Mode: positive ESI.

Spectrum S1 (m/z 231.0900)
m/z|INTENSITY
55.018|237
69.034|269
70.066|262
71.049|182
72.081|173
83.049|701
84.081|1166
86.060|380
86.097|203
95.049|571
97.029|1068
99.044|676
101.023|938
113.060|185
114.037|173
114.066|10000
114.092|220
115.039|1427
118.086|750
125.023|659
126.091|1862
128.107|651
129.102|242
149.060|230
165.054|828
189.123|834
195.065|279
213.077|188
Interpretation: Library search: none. Formula: undetermined. Small ions: 128.107 C7H14NO+, 126.091 C7H12NO+, 118.086 C5H12NO2+, 114.066 C4H8N3O+, 99.044 C5H7O2+, 97.029 C5H5O2+, 95.049 C6H7O+, 84.081 C5H10N+, 83.049 C5H7O+. RT 31 s.

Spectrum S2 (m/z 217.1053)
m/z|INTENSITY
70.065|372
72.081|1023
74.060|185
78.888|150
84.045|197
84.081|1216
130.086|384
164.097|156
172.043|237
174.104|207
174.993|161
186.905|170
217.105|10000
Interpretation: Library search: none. Formula: undetermined. Small ions: 84.081 C5H10N+, 84.045 C4H6NO+, 74.060 C3H8NO+, 72.081 C4H10N+, 70.065 C4H8N+. RT 32 s.

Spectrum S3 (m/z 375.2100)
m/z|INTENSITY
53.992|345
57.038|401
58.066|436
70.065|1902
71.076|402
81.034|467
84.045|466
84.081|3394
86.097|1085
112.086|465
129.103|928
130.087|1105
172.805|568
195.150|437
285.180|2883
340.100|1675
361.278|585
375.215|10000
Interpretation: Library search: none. Formula: undetermined. Small ions: 130.087 C6H12NO2+, 129.103 C6H13N2O+, 86.097 C5H12N+, 84.081 C5H10N+, 84.045 C4H6NO+, 81.034 C5H5O+, 70.065 C4H8N+, 58.066 C3H8N+. RT 25 s.

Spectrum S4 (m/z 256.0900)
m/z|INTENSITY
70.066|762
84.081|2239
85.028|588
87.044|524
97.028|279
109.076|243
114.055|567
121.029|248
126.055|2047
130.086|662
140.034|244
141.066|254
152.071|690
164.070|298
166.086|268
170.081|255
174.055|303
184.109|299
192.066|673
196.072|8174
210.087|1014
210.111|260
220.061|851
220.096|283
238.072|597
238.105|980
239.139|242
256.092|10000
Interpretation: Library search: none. Formula: undetermined. Small ions: 130.086 C6H12NO2+, 126.055 C6H8NO2+, 114.055 C5H8NO2+, 87.044 C4H7O2+, 85.028 C4H5O2+, 70.066 C4H8N+. RT 22 s.

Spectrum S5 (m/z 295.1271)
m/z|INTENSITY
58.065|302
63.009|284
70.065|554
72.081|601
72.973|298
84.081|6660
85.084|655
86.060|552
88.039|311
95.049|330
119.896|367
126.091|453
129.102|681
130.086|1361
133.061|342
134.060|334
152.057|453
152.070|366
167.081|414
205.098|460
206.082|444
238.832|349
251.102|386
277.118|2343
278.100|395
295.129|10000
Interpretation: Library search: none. Formula: undetermined. Small ions: 130.086 C6H12NO2+, 126.091 C7H12NO+, 86.060 C4H8NO+, 84.081 C5H10N+, 72.081 C4H10N+, 70.065 C4H8N+. RT 26 s.

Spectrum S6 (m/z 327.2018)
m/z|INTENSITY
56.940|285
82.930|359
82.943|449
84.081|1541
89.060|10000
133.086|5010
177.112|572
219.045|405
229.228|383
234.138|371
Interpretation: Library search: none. Tentative formulas, best first: C15H27N4O4+ 0.31. Small ions: 133.086 C6H13O3+, 89.060 C4H9O2+, 84.081 C5H10N+. RT 135 s.

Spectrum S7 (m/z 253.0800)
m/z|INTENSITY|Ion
70.065|976|C4H8N+
84.081|3159|C5H10N+
87.044|1383|C4H7O2+
105.070|406|C8H9+
109.076|1278|C6H9N2+
110.071|1128|
118.065|2852|C8H8N+
120.081|983|C8H10N+
124.040|500|C6H6NO2+
130.086|458|
136.062|1061|
136.076|429|C8H10NO+
144.045|1322|C9H6NO+
149.071|645|C8H9N2O+
150.055|591|C8H8NO2+
153.066|1323|C7H9N2O2+
161.071|3440|C9H9N2O+
163.050|410|C8H7N2O2+
167.081|359|C8H11N2O2+
168.066|1345|C8H10NO3+
172.039|2520|C10H6NO2+
194.042|366|
207.077|3750|C10H11N2O3+
207.112|441|
208.061|3994|C10H10NO4+
235.108|1412|
236.091|498|
253.082|10000|C11H13N2O5+ (precursor)
Interpretation: C11H13N2O5+; most likely C11H12N2O5 as [M+H]+. No structure assigned. Confidence 0.83. RT 24 s.
Ranked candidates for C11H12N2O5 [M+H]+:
- 2-[(2-aminobenzoyl)amino]butanedioic acid, Nc1ccccc1C(=O)NC(CC(=O)O)C(=O)O: 10%
- other: 90%

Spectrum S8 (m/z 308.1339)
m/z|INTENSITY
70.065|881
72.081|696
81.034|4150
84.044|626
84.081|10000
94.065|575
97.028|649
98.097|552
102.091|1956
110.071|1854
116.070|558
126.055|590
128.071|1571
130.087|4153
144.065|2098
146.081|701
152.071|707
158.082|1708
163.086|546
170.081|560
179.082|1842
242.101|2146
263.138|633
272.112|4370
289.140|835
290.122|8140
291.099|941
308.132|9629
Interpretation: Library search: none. Formula: undetermined. Losses from the precursor: C6H12O6 to 128.071. Small ions: 170.081 C8H12NO3+, 146.081 C6H12NO3+, 144.065 C6H10NO3+, 130.087 C6H12NO2+, 128.071 C6H10NO2+, 126.055 C6H8NO2+, 116.070 C5H10NO2+, 110.071 C5H8N3+, 102.091 C5H12NO+, 98.097 C6H12N+, 94.065 C6H8N+, 84.081 C5H10N+, 84.044 C4H6NO+, 81.034 C5H5O+, 72.081 C4H10N+, 70.065 C4H8N+. RT 20 s.

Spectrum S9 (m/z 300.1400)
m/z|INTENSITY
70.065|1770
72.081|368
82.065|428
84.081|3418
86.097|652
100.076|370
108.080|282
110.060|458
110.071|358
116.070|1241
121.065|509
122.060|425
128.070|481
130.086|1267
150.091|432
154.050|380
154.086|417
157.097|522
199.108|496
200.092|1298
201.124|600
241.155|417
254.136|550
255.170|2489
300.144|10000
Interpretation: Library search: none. Formula: undetermined. Small ions: 150.091 C9H12NO+, 121.065 C8H9O+, 116.070 C5H10NO2+, 110.060 C6H8NO+, 108.080 C7H10N+, 100.076 C5H10NO+, 86.097 C5H12N+, 84.081 C5H10N+, 82.065 C5H8N+, 72.081 C4H10N+, 70.065 C4H8N+. RT 28 s.

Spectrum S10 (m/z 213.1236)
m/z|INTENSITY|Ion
69.951|177|
70.065|10000|C4H8N+
71.069|178|
88.076|289|
97.067|159|
116.070|2515|C5H10NO2+
141.066|709|C6H9N2O2+
168.081|1187|
195.078|274|
213.124|3201|C10H17N2O3+ (precursor)
Interpretation: Tentatively Pro-Pro, O=C(O)C1CCCN1C(=O)C1CCCN1 or a related isomer (C10H16N2O3, [M+H]+). Confidence 0.60. RT 135 s.
Ranked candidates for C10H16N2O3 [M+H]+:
- Pro-Pro, O=C(O)C1CCCN1C(=O)C1CCCN1: 60%
- other: 40%

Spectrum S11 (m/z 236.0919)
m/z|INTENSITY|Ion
54.051|567|
74.915|585|
86.097|825|
108.045|2262|C6H6NO+
144.987|616|
154.933|645|
197.061|582|
208.097|10000|C11H14NO3+
236.092|2747|C12H14NO4+ (precursor)
Interpretation: C12H14NO4+; most likely C12H13NO4 as [M+H]+. No structure assigned. Confidence 0.79. RT 142 s.

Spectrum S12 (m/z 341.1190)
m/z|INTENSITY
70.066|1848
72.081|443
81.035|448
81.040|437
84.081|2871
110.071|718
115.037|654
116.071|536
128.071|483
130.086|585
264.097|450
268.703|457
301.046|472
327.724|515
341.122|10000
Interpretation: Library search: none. Formula: undetermined. Small ions: 128.071 C6H10NO2+, 116.071 C5H10NO2+, 110.071 C5H8N3+, 84.081 C5H10N+, 72.081 C4H10N+, 70.066 C4H8N+. RT 31 s.

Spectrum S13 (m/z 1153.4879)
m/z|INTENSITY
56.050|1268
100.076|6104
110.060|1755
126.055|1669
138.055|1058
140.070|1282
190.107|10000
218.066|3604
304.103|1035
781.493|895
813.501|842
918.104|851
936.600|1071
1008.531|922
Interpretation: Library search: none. Formula: undetermined. Small ions: 138.055 C7H8NO2+, 126.055 C6H8NO2+, 110.060 C6H8NO+, 100.076 C5H10NO+, 56.050 C3H6N+. RT 131 s.

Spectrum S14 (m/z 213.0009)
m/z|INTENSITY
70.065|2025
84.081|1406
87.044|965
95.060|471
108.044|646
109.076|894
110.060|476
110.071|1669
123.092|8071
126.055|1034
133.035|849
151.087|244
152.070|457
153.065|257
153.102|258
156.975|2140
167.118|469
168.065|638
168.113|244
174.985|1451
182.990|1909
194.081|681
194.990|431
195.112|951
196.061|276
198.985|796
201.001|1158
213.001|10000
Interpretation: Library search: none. Formula: undetermined. Losses from the precursor: CH2O to 182.990, HPO3 to 133.035. RT 19 s.

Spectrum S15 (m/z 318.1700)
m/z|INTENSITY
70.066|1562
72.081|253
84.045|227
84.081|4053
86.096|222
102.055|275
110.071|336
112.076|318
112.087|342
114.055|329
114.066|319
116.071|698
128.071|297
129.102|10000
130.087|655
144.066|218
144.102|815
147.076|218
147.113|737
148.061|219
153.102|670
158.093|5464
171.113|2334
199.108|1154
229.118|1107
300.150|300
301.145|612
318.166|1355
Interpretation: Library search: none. Formula: undetermined. Small ions: 171.113 C8H15N2O2+, 158.093 C6H12N3O2+, 153.102 C8H13N2O+, 147.113 C6H15N2O2+, 144.102 C7H14NO2+, 130.087 C6H12NO2+, 129.102 C6H13N2O+, 116.071 C5H10NO2+, 84.081 C5H10N+, 70.066 C4H8N+. RT 21 s.

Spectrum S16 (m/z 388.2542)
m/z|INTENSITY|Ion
89.060|10000|C4H9O2+ from *CCOCCO
91.081|515|
99.100|594|
133.086|6147|C6H13O3+ from *CCOCCOCCO
177.112|1279|C8H17O4+ from *CCOCCOCCOCCO
353.967|565|
364.830|648|
371.227|1156|C16H35O9+
Interpretation: Likely Octaethylene glycol, OCCOCCOCCOCCOCCOCCOCCOCCO (C16H34O9, [M+NH4]+). Likely class: Organooxygen compounds. Confidence 0.90. RT 149 s.
Ranked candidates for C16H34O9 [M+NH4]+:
- Octaethylene glycol, OCCOCCOCCOCCOCCOCCOCCOCCO: 90%
- other: 10%

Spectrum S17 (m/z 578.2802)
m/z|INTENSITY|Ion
50.032|580|
94.934|770|
138.053|1058|C5H9NNaO2+
235.105|869|C10H16N2NaO3+
237.122|881|C10H18N2NaO3+
253.004|734|
267.094|1104|C7H15N4O7+
290.824|941|
294.142|1182|
306.246|766|
338.169|3071|C14H25N3NaO5+
405.290|787|
481.227|3242|C20H34N4NaO8+
520.096|739|
534.256|984|
550.262|819|C24H39N4NaO9+•
578.280|10000|C25H41N5NaO9+ (precursor)
Interpretation: C25H41N5NaO9+; most likely C25H41N5O9 as [M+Na]+. No structure assigned. This scan alone may not settle the call. Confidence 0.87. RT 137 s.

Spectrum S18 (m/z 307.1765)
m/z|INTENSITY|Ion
58.049|400|
70.065|10000|C4H8N+
84.081|704|C5H10N+
89.931|383|
112.087|5874|C5H10N3+
134.174|497|
139.028|439|
164.060|530|
202.077|622|
245.948|463|
290.256|480|
307.176|1980|C15H23N4O3+ (precursor)
Interpretation: Tentative composition C15H23N4O3+. This scan alone may not settle the call. Confidence 0.70. RT 123 s.

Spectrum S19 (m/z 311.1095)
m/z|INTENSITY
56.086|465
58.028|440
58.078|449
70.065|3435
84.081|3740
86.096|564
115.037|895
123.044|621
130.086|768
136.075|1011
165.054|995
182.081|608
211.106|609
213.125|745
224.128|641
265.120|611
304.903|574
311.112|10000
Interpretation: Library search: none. Formula: undetermined. Small ions: 123.044 C7H7O2+, 86.096 C5H12N+, 84.081 C5H10N+, 70.065 C4H8N+, 58.028 C2H4NO+. RT 32 s.

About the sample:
Organism: Mus musculus
Instrument: Q Exactive
Strain: C57BL/6N
Method: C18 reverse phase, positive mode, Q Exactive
Social defeat: SD
Material: feces
Latitude and longitude as deposited: 40.10 N, 107.25 W
Time: day 48
Setting: chronic disruption of rhythms
Treatment: vehicle (borate-buffered saline)
Project: ONR Primary - Stool
